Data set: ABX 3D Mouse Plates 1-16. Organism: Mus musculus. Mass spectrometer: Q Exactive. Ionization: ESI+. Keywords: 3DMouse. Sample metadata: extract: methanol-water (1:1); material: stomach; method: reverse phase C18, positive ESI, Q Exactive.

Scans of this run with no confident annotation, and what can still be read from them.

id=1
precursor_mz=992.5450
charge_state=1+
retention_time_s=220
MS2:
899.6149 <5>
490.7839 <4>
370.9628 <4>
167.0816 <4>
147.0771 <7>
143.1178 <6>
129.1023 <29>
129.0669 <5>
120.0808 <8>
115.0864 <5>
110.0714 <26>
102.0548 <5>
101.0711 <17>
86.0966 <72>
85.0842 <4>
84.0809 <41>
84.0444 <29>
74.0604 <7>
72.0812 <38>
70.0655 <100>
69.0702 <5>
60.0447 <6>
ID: Low-mass fragments fit 147.0771 C5H11N2O3+, 143.1178 C7H15N2O+, 129.1023 C6H13N2O+, 120.0808 C8H10N+, 110.0714 C5H8N3+, 101.0711 C4H9N2O+, 86.0966 C5H12N+, 84.0809 C5H10N+, 84.0444 C4H6NO+, 74.0604 C3H8NO+, 72.0812 C4H10N+, 70.0655 C4H8N+, 69.0702 C5H9+, 60.0447 C2H6NO+. Often a marker: 110.0714 (histidine immonium), 86.0966 (leucine or isoleucine immonium), 84.0809 (lysine or pipecolate immonium); isomers are possible.

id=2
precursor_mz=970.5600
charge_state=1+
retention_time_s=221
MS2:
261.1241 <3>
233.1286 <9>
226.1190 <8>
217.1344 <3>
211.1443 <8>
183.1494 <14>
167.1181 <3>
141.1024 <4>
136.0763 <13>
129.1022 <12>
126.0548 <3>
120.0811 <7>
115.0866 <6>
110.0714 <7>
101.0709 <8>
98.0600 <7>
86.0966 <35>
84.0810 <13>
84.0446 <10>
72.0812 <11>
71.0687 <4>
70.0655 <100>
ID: Low-mass fragments fit 136.0763 C8H10NO+, 129.1022 C6H13N2O+, 120.0811 C8H10N+, 115.0866 C5H11N2O+, 110.0714 C5H8N3+, 101.0709 C4H9N2O+, 98.0600 C5H8NO+, 86.0966 C5H12N+, 84.0810 C5H10N+, 84.0446 C4H6NO+, 72.0812 C4H10N+, 70.0655 C4H8N+. Often a marker: 86.0966 (leucine or isoleucine immonium), 70.0655 (proline immonium); isomers are possible.

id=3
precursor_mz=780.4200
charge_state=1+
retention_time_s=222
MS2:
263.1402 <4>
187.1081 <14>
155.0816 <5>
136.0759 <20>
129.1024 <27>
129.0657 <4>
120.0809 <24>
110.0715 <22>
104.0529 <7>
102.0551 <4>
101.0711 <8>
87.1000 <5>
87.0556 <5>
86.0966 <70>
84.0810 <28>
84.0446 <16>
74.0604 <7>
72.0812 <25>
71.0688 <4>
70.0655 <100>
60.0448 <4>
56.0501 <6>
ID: Low-mass fragments fit 155.0816 C7H11N2O2+, 136.0759 C8H10NO+, 129.1024 C6H13N2O+, 120.0809 C8H10N+, 110.0715 C5H8N3+, 101.0711 C4H9N2O+, 86.0966 C5H12N+, 84.0810 C5H10N+, 84.0446 C4H6NO+, 74.0604 C3H8NO+, 72.0812 C4H10N+, 70.0655 C4H8N+, 56.0501 C3H6N+. Often a marker: 136.0759 (tyrosine immonium), 120.0809 (phenylalanine immonium), 110.0715 (histidine immonium); isomers are possible.

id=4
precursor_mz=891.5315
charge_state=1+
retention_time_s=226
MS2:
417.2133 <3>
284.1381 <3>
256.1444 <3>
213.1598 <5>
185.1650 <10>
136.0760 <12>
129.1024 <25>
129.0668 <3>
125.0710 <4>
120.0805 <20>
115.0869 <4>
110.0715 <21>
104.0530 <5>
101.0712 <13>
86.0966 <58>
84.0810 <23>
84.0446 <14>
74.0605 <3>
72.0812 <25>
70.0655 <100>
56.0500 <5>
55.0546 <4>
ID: Low-mass fragments fit 136.0760 C8H10NO+, 129.1024 C6H13N2O+, 120.0805 C8H10N+, 110.0715 C5H8N3+, 101.0712 C4H9N2O+, 86.0966 C5H12N+, 84.0810 C5H10N+, 84.0446 C4H6NO+, 72.0812 C4H10N+, 70.0655 C4H8N+. Often a marker: 120.0805 (phenylalanine immonium), 110.0715 (histidine immonium), 86.0966 (leucine or isoleucine immonium); isomers are possible.

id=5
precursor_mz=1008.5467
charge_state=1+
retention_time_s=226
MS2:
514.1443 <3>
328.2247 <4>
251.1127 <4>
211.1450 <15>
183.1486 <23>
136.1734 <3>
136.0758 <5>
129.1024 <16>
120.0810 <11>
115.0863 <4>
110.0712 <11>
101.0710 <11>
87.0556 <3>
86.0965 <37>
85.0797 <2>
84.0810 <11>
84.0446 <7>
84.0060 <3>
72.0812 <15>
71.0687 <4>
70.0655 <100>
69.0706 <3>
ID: Low-mass fragments fit 129.1024 C6H13N2O+, 120.0810 C8H10N+, 110.0712 C5H8N3+, 101.0710 C4H9N2O+, 86.0965 C5H12N+, 84.0810 C5H10N+, 84.0446 C4H6NO+, 72.0812 C4H10N+, 70.0655 C4H8N+. Often a marker: 86.0965 (leucine or isoleucine immonium), 70.0655 (proline immonium); isomers are possible.

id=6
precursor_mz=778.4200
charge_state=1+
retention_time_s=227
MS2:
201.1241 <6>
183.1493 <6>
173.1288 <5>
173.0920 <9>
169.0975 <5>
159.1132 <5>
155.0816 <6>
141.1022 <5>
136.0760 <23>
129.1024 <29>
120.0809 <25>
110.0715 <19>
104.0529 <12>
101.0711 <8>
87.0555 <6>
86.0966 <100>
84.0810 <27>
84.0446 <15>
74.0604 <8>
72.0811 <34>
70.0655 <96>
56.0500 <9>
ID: Low-mass fragments fit 173.1288 C8H17N2O2+, 173.0920 C7H13N2O3+, 169.0975 C8H13N2O2+, 159.1132 C7H15N2O2+, 155.0816 C7H11N2O2+, 136.0760 C8H10NO+, 129.1024 C6H13N2O+, 120.0809 C8H10N+, 110.0715 C5H8N3+, 101.0711 C4H9N2O+, 87.0555 C3H7N2O+, 86.0966 C5H12N+, 84.0810 C5H10N+, 84.0446 C4H6NO+, 74.0604 C3H8NO+, 72.0811 C4H10N+, 70.0655 C4H8N+, 56.0500 C3H6N+. Often a marker: 136.0760 (tyrosine immonium), 120.0809 (phenylalanine immonium), 110.0715 (histidine immonium); isomers are possible.

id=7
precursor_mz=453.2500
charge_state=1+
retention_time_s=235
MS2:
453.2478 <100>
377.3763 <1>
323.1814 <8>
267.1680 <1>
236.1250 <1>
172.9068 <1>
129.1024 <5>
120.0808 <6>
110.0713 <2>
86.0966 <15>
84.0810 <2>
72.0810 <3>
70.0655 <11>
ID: Low-mass fragments fit 129.1024 C6H13N2O+, 120.0808 C8H10N+, 110.0713 C5H8N3+, 86.0966 C5H12N+, 84.0810 C5H10N+, 72.0810 C4H10N+, 70.0655 C4H8N+. Often a marker: 120.0808 (phenylalanine immonium), 86.0966 (leucine or isoleucine immonium), 70.0655 (proline immonium); isomers are possible.

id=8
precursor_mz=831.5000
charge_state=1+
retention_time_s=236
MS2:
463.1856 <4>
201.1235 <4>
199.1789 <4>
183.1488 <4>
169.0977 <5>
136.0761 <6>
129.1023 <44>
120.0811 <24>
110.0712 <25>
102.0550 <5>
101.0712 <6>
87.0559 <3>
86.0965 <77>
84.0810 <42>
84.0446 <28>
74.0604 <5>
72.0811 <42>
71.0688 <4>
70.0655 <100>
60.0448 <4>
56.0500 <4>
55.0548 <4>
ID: Low-mass fragments fit 136.0761 C8H10NO+, 129.1023 C6H13N2O+, 120.0811 C8H10N+, 110.0712 C5H8N3+, 101.0712 C4H9N2O+, 86.0965 C5H12N+, 84.0810 C5H10N+, 84.0446 C4H6NO+, 74.0604 C3H8NO+, 72.0811 C4H10N+, 70.0655 C4H8N+. Often a marker: 120.0811 (phenylalanine immonium), 110.0712 (histidine immonium), 86.0965 (leucine or isoleucine immonium); isomers are possible.

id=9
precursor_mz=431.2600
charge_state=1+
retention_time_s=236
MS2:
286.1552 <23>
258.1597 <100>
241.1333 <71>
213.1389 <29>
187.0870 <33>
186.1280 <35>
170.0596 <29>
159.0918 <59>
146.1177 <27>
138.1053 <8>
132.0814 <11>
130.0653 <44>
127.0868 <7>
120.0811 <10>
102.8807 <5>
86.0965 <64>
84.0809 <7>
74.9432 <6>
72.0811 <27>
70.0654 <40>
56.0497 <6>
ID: Low-mass fragments fit 159.0918 C10H11N2+, 146.1177 C7H16NO2+, 132.0814 C9H10N+, 130.0653 C9H8N+, 127.0868 C6H11N2O+, 120.0811 C8H10N+, 86.0965 C5H12N+, 84.0809 C5H10N+, 72.0811 C4H10N+, 70.0654 C4H8N+, 56.0497 C3H6N+. Often a marker: 159.0918 (tryptophan immonium), 130.0653 (indole methylene), 86.0965 (leucine or isoleucine immonium); isomers are possible.

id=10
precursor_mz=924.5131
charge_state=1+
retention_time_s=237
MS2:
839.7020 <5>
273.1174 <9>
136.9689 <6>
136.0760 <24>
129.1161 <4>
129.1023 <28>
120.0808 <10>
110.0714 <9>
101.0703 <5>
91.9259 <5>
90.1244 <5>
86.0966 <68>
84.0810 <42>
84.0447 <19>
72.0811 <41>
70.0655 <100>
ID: Low-mass fragments fit 136.0760 C8H10NO+, 129.1023 C6H13N2O+, 120.0808 C8H10N+, 110.0714 C5H8N3+, 86.0966 C5H12N+, 84.0810 C5H10N+, 84.0447 C4H6NO+, 72.0811 C4H10N+, 70.0655 C4H8N+. Often a marker: 136.0760 (tyrosine immonium), 86.0966 (leucine or isoleucine immonium), 84.0810 (lysine or pipecolate immonium); isomers are possible.

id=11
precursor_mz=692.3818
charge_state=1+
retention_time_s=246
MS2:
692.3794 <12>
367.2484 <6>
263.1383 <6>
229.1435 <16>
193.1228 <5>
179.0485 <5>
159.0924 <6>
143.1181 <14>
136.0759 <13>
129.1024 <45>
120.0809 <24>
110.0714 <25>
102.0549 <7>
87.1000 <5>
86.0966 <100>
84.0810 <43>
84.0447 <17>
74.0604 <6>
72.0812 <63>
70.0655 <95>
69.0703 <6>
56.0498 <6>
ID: Low-mass fragments fit 159.0924 C10H11N2+, 143.1181 C7H15N2O+, 136.0759 C8H10NO+, 129.1024 C6H13N2O+, 120.0809 C8H10N+, 110.0714 C5H8N3+, 102.0549 C4H8NO2+, 86.0966 C5H12N+, 84.0810 C5H10N+, 84.0447 C4H6NO+, 74.0604 C3H8NO+, 72.0812 C4H10N+, 70.0655 C4H8N+, 69.0703 C5H9+, 56.0498 C3H6N+. Often a marker: 120.0809 (phenylalanine immonium), 110.0714 (histidine immonium), 86.0966 (leucine or isoleucine immonium); isomers are possible.

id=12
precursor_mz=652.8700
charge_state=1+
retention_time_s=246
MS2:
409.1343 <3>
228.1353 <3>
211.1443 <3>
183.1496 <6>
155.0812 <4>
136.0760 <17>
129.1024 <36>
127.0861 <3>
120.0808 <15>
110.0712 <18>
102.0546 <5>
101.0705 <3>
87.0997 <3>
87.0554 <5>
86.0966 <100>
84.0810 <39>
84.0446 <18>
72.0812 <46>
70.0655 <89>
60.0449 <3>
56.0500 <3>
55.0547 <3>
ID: Low-mass fragments fit 136.0760 C8H10NO+, 129.1024 C6H13N2O+, 120.0808 C8H10N+, 110.0712 C5H8N3+, 86.0966 C5H12N+, 84.0810 C5H10N+, 84.0446 C4H6NO+, 72.0812 C4H10N+, 70.0655 C4H8N+. Often a marker: 136.0760 (tyrosine immonium), 110.0712 (histidine immonium), 86.0966 (leucine or isoleucine immonium); isomers are possible.

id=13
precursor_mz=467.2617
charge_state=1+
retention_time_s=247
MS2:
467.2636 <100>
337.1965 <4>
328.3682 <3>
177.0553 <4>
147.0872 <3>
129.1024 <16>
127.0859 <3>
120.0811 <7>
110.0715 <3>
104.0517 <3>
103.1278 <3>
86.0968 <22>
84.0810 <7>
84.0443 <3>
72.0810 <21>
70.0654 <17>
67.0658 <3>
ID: Ion C24H36N4NaO4+, likely [M+Na]+ of C24H36N4O4; structure open. Another ion of the same compound would help confirm this.
Peak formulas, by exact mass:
467.2636: C24H36N4NaO4+ precursor
177.0553: C10H9O3+
147.0872: C4H11N4O2+
129.1024: C6H13N2O+
127.0859: C6H11N2O+
120.0811: C8H10N+
110.0715: C5H8N3+
86.0968: C5H12N+
84.0810: C5H10N+
84.0443: C4H6NO+
72.0810: C4H10N+
70.0654: C4H8N+

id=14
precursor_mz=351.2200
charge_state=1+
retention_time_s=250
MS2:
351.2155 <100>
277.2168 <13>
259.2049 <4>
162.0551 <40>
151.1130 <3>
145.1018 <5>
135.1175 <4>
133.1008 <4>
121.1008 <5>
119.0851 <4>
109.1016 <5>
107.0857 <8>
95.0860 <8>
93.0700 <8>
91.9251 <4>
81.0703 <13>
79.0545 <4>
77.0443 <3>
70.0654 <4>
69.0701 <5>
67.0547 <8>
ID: Low-mass fragments fit 145.1018 C11H13+, 135.1175 C10H15+, 133.1008 C10H13+, 121.1008 C9H13+, 119.0851 C9H11+, 109.1016 C8H13+, 107.0857 C8H11+, 95.0860 C7H11+, 93.0700 C7H9+, 81.0703 C6H9+, 79.0545 C6H7+, 70.0654 C4H8N+, 69.0701 C5H9+, 67.0547 C5H7+. Tentative formulas, best first: C20H32ClN2O+, score 0.11.

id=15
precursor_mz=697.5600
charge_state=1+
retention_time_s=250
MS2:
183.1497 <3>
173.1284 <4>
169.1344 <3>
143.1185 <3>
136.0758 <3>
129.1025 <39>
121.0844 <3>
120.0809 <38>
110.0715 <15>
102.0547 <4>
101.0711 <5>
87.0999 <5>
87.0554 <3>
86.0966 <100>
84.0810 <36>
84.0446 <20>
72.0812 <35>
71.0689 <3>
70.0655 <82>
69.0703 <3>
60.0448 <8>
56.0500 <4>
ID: Low-mass fragments fit 129.1025 C6H13N2O+, 120.0809 C8H10N+, 110.0715 C5H8N3+, 101.0711 C4H9N2O+, 86.0966 C5H12N+, 84.0810 C5H10N+, 84.0446 C4H6NO+, 72.0812 C4H10N+, 70.0655 C4H8N+, 60.0448 C2H6NO+. Often a marker: 120.0809 (phenylalanine immonium), 110.0715 (histidine immonium), 86.0966 (leucine or isoleucine immonium); isomers are possible.

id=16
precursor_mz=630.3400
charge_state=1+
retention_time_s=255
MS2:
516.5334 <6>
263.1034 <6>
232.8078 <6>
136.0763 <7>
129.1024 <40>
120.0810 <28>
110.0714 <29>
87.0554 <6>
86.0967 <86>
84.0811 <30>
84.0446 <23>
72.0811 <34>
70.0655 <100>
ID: Low-mass fragments fit 136.0763 C8H10NO+, 129.1024 C6H13N2O+, 120.0810 C8H10N+, 110.0714 C5H8N3+, 87.0554 C3H7N2O+, 86.0967 C5H12N+, 84.0811 C5H10N+, 84.0446 C4H6NO+, 72.0811 C4H10N+, 70.0655 C4H8N+. Often a marker: 120.0810 (phenylalanine immonium), 110.0714 (histidine immonium), 86.0967 (leucine or isoleucine immonium); isomers are possible.

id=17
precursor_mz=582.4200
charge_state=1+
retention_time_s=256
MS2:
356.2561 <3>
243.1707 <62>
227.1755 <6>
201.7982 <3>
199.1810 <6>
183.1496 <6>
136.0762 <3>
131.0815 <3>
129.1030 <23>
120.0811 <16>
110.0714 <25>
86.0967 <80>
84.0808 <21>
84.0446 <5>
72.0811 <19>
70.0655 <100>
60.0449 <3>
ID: Low-mass fragments fit 129.1030 C6H13N2O+, 120.0811 C8H10N+, 110.0714 C5H8N3+, 86.0967 C5H12N+, 84.0808 C5H10N+, 84.0446 C4H6NO+, 72.0811 C4H10N+, 70.0655 C4H8N+. Often a marker: 120.0811 (phenylalanine immonium), 110.0714 (histidine immonium), 86.0967 (leucine or isoleucine immonium); isomers are possible.

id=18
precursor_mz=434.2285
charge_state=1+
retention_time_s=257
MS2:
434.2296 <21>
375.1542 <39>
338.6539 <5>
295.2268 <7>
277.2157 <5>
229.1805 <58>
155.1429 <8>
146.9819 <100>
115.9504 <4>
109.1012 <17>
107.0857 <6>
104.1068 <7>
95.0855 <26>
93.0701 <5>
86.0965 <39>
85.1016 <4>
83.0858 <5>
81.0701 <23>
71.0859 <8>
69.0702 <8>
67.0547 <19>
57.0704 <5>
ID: Probably LPC 10:0, C18H38NO7P, as [M+Na]+.
Peak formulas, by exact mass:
434.2296: C18H38NNaO7P+ precursor
375.1542: C15H29NaO7P+ (C3H9N lost)
229.1805: C13H25O3+
155.1429: C10H19O+
146.9819: C2H5NaO4P+
109.1012: C8H13+
107.0857: C8H11+
104.1068: C5H14NO+
95.0855: C7H11+
93.0701: C7H9+
86.0965: C5H12N+
85.1016: C6H13+
83.0858: C6H11+
81.0701: C6H9+
71.0859: C5H11+
69.0702: C5H9+
67.0547: C5H7+
57.0704: C4H9+

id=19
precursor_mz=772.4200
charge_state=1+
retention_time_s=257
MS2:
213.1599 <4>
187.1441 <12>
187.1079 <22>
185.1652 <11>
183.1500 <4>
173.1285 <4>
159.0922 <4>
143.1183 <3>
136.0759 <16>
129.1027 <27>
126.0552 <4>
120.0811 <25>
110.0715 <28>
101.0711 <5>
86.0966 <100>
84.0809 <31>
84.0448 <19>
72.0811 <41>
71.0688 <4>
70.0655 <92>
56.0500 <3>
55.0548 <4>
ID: Low-mass fragments fit 136.0759 C8H10NO+, 129.1027 C6H13N2O+, 120.0811 C8H10N+, 110.0715 C5H8N3+, 101.0711 C4H9N2O+, 86.0966 C5H12N+, 84.0809 C5H10N+, 84.0448 C4H6NO+, 72.0811 C4H10N+, 70.0655 C4H8N+. Often a marker: 136.0759 (tyrosine immonium), 120.0811 (phenylalanine immonium), 110.0715 (histidine immonium); isomers are possible.

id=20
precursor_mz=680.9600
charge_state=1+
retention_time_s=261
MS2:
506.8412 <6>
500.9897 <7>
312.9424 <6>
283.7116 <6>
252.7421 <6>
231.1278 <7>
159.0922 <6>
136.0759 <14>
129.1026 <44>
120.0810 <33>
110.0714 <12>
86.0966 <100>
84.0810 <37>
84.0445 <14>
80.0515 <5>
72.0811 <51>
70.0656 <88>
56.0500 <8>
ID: Low-mass fragments fit 159.0922 C10H11N2+, 136.0759 C8H10NO+, 129.1026 C6H13N2O+, 120.0810 C8H10N+, 110.0714 C5H8N3+, 86.0966 C5H12N+, 84.0810 C5H10N+, 84.0445 C4H6NO+, 72.0811 C4H10N+, 70.0656 C4H8N+, 56.0500 C3H6N+. Often a marker: 120.0810 (phenylalanine immonium), 86.0966 (leucine or isoleucine immonium), 84.0810 (lysine or pipecolate immonium); isomers are possible.

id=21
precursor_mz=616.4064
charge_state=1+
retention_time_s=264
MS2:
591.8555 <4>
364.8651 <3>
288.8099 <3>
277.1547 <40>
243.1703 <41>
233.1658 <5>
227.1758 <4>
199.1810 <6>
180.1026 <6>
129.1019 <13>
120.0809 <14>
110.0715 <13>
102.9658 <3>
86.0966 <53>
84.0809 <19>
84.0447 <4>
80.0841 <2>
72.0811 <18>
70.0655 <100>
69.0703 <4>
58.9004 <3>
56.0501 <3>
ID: Low-mass fragments fit 120.0809 C8H10N+, 110.0715 C5H8N3+, 86.0966 C5H12N+, 84.0809 C5H10N+, 72.0811 C4H10N+, 70.0655 C4H8N+. Often a marker: 86.0966 (leucine or isoleucine immonium), 84.0809 (lysine or pipecolate immonium), 70.0655 (proline immonium); isomers are possible. Tentative formulas, best first: C33H54N5O6+, score 0.15.

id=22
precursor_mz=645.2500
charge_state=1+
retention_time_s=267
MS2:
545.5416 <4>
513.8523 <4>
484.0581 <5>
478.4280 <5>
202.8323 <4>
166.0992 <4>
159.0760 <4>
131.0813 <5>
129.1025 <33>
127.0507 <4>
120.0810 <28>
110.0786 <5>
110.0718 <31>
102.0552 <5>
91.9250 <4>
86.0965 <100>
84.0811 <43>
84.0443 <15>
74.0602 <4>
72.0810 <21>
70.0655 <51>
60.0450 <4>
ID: Low-mass fragments fit 131.0813 C5H11N2O2+, 129.1025 C6H13N2O+, 120.0810 C8H10N+, 102.0552 C4H8NO2+, 86.0965 C5H12N+, 84.0811 C5H10N+, 84.0443 C4H6NO+, 72.0810 C4H10N+, 70.0655 C4H8N+. Often a marker: 120.0810 (phenylalanine immonium), 86.0965 (leucine or isoleucine immonium), 84.0811 (lysine or pipecolate immonium); isomers are possible. Tentative formulas, best first: C28H41N2O15+, score 0.32.
